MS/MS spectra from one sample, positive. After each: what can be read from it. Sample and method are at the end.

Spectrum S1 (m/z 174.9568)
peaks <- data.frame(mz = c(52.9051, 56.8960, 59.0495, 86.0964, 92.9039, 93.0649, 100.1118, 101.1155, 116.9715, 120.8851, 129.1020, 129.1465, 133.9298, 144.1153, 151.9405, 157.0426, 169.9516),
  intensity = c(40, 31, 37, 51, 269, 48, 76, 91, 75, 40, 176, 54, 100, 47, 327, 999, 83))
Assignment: Reads as inorganic or metal-containing ion. Confidence 0.80. Retention time: 539 s.

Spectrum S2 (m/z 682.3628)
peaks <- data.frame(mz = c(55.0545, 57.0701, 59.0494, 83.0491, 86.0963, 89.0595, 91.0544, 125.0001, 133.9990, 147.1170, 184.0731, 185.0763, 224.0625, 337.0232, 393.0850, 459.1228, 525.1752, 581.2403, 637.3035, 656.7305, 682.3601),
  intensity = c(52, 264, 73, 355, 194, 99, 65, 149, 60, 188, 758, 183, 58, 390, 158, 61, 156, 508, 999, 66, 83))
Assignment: Mass differences fit C2H7N to 637.3035. Fragments with one fitting formula: 147.1170 C11H15+, 91.0544 C7H7+, 89.0595 C4H9O2+, 86.0963 C5H12N+, 83.0491 C5H7O+, 59.0494 C3H7O+, 57.0701 C4H9+, 55.0545 C4H7+. Retention time: 514 s.

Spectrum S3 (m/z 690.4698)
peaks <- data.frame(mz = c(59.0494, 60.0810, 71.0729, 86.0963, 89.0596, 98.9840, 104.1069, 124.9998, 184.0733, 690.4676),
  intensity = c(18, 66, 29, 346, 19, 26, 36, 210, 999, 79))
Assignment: Tentative formulas, best first: C36H69NO9P+ (100% of fragment height). The first would be C36H68NO9P as [M+H]+. Under C36H69NO9P+: main product ions: 184.0733 C5H15NO4P+, 124.9998 C2H6O4P+, 86.0963 C5H12N+, 60.0810 C3H10N+. Retention time: 518 s.

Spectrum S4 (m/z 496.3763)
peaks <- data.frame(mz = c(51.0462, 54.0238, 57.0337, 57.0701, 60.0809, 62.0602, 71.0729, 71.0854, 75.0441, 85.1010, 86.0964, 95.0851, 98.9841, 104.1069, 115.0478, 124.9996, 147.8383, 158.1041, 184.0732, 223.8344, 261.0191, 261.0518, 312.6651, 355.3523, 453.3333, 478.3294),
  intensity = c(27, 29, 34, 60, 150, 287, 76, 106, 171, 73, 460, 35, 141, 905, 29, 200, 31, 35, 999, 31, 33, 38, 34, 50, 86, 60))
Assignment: A weak lead: LPC O-17:0, C25H54NO6P, [M+H]+. Confidence 0.59. Retention time: 537 s.
Peak formulas, by exact mass: 57.0701 C4H9+; 60.0809 C3H10N+; 62.0602 C2H8NO+; 71.0854 C5H11+; 75.0441 C3H7O2+; 85.1010 C6H13+; 86.0964 C5H12N+; 98.9841 H4O4P+; 104.1069 C5H14NO+; 124.9996 C2H6O4P+; 184.0732 C5H15NO4P+; 453.3333 C23H50O6P+ loss of C2H5N

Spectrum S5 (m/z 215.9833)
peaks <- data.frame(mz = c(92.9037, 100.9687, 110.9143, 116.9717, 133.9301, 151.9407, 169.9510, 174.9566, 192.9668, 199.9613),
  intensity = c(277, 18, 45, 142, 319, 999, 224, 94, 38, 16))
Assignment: Reads as inorganic or metal-containing ion. Confidence 0.80. Retention time: 538 s.

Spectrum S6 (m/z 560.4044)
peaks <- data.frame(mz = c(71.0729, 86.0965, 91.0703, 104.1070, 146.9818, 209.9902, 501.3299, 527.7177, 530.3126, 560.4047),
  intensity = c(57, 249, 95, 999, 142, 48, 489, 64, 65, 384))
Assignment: Likely the lipid LPC O-20:0 (C28H60NO6P, [M+Na]+). Confidence 0.77. Retention time: 537 s.
Peak formulas, by exact mass: 86.0965 C5H12N+; 104.1070 C5H14NO+; 146.9818 C2H5NaO4P+; 501.3299 C25H51NaO6P+ loss of C3H9N; 560.4047 precursor

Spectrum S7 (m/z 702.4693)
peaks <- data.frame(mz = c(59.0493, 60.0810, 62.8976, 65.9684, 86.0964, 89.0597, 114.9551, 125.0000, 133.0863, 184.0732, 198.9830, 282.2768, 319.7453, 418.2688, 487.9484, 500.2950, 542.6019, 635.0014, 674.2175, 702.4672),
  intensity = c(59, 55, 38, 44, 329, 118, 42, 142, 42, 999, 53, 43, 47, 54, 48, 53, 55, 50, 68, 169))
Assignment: Tentative composition C37H69NO9P+. Another ion of the same compound would help confirm this. Confidence 0.72. Retention time: 535 s.
Peak formulas, by exact mass: 59.0493 C3H7O+; 60.0810 C3H10N+; 86.0964 C5H12N+; 125.0000 C2H6O4P+; 184.0732 C5H15NO4P+; 702.4672 precursor

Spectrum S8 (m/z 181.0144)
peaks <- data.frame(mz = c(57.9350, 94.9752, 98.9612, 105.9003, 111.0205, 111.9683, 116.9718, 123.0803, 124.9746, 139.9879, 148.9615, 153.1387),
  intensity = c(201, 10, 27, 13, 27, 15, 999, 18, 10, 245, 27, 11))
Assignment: Reads as inorganic or metal-containing ion. Confidence 0.80. Retention time: 514 s.

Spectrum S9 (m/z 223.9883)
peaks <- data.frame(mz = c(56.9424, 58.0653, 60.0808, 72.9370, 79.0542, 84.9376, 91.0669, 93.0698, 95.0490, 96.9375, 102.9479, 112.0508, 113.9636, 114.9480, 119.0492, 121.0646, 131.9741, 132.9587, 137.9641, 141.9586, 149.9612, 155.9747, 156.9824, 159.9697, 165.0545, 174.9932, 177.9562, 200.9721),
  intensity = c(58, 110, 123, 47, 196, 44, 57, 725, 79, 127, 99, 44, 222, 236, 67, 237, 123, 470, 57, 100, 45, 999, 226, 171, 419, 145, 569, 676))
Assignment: Reads as inorganic or metal-containing ion. Confidence 0.80. Retention time: 520 s.

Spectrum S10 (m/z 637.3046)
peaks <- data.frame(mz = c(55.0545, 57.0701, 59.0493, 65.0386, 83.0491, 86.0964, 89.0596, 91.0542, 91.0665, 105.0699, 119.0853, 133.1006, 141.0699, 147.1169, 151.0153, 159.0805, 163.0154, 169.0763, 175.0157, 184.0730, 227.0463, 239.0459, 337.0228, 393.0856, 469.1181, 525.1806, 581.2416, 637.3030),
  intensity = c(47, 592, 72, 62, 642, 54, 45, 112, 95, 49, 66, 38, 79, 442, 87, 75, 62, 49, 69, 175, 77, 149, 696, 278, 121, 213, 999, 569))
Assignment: Tentative composition C33H51O8P2+. Confidence 0.66. Retention time: 513 s.
Ranked candidates for C33H50O8P2 [M+H]+: 0.49 CC(C)(C)c1ccc(OP2(=O)OCC3(CO2)COP(=O)(Oc2ccc(C(C)(C)C)cc2C(C)(C)C)OC3)c(C(C)(C)C)c1; 0.51 none of these
Peak formulas, by exact mass: 55.0545 C4H7+; 57.0701 C4H9+; 59.0493 C3H7O+; 65.0386 C5H5+; 83.0491 C5H7O+; 91.0542 C7H7+; 105.0699 C8H9+; 119.0853 C9H11+; 141.0699 C11H9+; 147.1169 C11H15+; 151.0153 C4H8O4P+; 159.0805 C11H11O+; 163.0154 C5H8O4P+; 175.0157 C6H8O4P+; 184.0730 C9H12O4+•; 227.0463 C10H12O4P+; 239.0459 C11H12O4P+; 337.0228 C11H15O8P2+; 393.0856 C15H23O8P2+; 469.1181 C21H27O8P2+ loss of C12H24; 525.1806 C25H35O8P2+ loss of C8H16; 581.2416 C29H43O8P2+ loss of C4H8; 637.3030 precursor

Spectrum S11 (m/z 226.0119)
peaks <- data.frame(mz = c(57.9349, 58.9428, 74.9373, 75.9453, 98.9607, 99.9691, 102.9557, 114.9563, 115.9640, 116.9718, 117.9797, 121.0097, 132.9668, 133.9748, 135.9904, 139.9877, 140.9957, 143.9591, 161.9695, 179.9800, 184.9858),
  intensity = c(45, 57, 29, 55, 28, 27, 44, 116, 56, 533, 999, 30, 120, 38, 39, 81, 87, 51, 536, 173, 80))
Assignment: Reads as inorganic or metal-containing ion. Confidence 0.80. Retention time: 527 s.

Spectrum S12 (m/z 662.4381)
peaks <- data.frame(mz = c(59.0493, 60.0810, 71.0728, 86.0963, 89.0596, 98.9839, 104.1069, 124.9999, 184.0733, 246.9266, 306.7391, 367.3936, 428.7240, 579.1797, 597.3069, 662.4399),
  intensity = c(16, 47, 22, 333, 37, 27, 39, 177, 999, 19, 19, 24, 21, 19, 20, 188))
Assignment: Likely the lipid PS O-28:2 (C34H64NO9P, [M+H]+). Confidence 0.71. Retention time: 516 s.
Peak formulas, by exact mass: 60.0810 C3H10N+; 86.0963 C5H12N+; 124.9999 C2H6O4P+; 184.0733 C5H15NO4P+; 662.4399 precursor

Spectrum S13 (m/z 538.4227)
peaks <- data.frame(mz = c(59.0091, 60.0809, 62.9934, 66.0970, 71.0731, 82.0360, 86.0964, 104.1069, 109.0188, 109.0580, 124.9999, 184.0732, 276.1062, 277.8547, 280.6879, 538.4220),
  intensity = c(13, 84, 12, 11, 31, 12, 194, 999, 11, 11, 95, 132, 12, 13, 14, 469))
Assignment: Likely formula C28H60NO6P ([M+H]+, ion C28H61NO6P+). Class: Glycerophospholipids. Confidence 0.88. Retention time: 538 s.
Peak formulas, by exact mass: 60.0809 C3H10N+; 86.0964 C5H12N+; 104.1069 C5H14NO+; 124.9999 C2H6O4P+; 184.0732 C5H15NO4P+; 538.4220 precursor

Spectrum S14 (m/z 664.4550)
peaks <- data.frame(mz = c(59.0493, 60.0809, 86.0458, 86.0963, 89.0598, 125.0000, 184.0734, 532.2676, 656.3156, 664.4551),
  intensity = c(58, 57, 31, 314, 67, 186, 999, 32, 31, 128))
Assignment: Likely the lipid PC 26:1;O (C34H66NO9P, [M+H]+). Confidence 0.77. Retention time: 524 s.
Peak formulas, by exact mass: 59.0493 C3H7O+; 60.0809 C3H10N+; 86.0963 C5H12N+; 125.0000 C2H6O4P+; 184.0734 C5H15NO4P+; 664.4551 precursor

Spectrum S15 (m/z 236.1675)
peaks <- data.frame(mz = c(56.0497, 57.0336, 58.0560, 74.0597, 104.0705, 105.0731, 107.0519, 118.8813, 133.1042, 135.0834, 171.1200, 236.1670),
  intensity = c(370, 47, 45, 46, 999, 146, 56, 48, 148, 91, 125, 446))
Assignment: Tentative formulas, best first: C11H26NO2S+ (90% of fragment height). The first would be C11H25NO2S as [M+H]+. Under C11H26NO2S+: fragment formulas: 171.1200 C10H19S+, 135.0834 C6H15OS+, 133.1042 C7H17S+, 107.0519 C4H11OS+, 104.0705 C4H10NO2+, 74.0597 C3H8NO+, 57.0336 C3H5O+, 56.0497 C3H6N+. Retention time: 538 s.

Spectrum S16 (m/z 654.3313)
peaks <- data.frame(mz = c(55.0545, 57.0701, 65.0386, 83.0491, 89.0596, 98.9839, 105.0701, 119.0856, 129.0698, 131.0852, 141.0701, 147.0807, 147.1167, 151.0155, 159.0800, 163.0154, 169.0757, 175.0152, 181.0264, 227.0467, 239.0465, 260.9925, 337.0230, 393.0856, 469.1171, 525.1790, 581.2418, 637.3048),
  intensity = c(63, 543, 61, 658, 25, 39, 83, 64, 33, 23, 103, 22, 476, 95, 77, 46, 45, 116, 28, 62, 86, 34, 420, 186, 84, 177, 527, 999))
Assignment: [M+NH4]+ of C33H50O8P2; best candidate, uncertain: CC(C)(C)c1ccc(OP2(=O)OCC3(CO2)COP(=O)(Oc2ccc(C(C)(C)C)cc2C(C)(C)C)OC3)c(C(C)(C)C)c1. Confidence 0.51. Retention time: 514 s.
Ranked candidates for C33H50O8P2 [M+NH4]+: 0.51 CC(C)(C)c1ccc(OP2(=O)OCC3(CO2)COP(=O)(Oc2ccc(C(C)(C)C)cc2C(C)(C)C)OC3)c(C(C)(C)C)c1; 0.49 none of these
Peak formulas, by exact mass: 55.0545 C4H7+; 57.0701 C4H9+; 65.0386 C5H5+; 83.0491 C5H7O+; 105.0701 C8H9+; 119.0856 C9H11+; 141.0701 C11H9+; 147.1167 C11H15+; 151.0155 C4H8O4P+; 159.0800 C11H11O+; 163.0154 C5H8O4P+; 175.0152 C6H8O4P+; 227.0467 C10H12O4P+; 239.0465 C11H12O4P+; 337.0230 C11H15O8P2+; 393.0856 C15H23O8P2+; 469.1171 C21H27O8P2+ loss of C12H27N; 525.1790 C25H35O8P2+ loss of C8H19N; 581.2418 C29H43O8P2+ loss of C4H11N; 637.3048 C33H51O8P2+ loss of NH3

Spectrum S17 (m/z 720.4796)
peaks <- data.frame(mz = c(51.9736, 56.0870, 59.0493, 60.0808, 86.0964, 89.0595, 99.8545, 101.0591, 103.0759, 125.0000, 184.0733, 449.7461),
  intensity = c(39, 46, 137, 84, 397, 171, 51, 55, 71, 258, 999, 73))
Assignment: Tentative composition C37H71NO10P+. Confidence 0.75. Retention time: 532 s.
Peak formulas, by exact mass: 59.0493 C3H7O+; 60.0808 C3H10N+; 86.0964 C5H12N+; 101.0591 C5H9O2+; 103.0759 C5H11O2+; 125.0000 C2H6O4P+; 184.0733 C5H15NO4P+

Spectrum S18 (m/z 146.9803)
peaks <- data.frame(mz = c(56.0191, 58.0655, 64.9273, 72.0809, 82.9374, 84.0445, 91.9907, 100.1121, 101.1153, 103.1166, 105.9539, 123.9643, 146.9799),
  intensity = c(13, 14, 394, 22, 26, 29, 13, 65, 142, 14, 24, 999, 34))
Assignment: Reads as inorganic or metal-containing ion. Confidence 0.80. Retention time: 521 s.

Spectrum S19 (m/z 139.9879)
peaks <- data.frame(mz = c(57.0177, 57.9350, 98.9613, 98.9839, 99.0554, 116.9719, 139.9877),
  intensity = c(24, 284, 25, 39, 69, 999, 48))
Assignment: Reads as inorganic or metal-containing ion. A better scan would help confirm this. Confidence 0.78. Retention time: 517 s.

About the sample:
Organism or sample type: Mus musculus
MS platform: Q Exactive
Sample metadata: material: blood serum; extract: 70% methanol
Data set: BAAT knockout mouse metabolome
MassIVE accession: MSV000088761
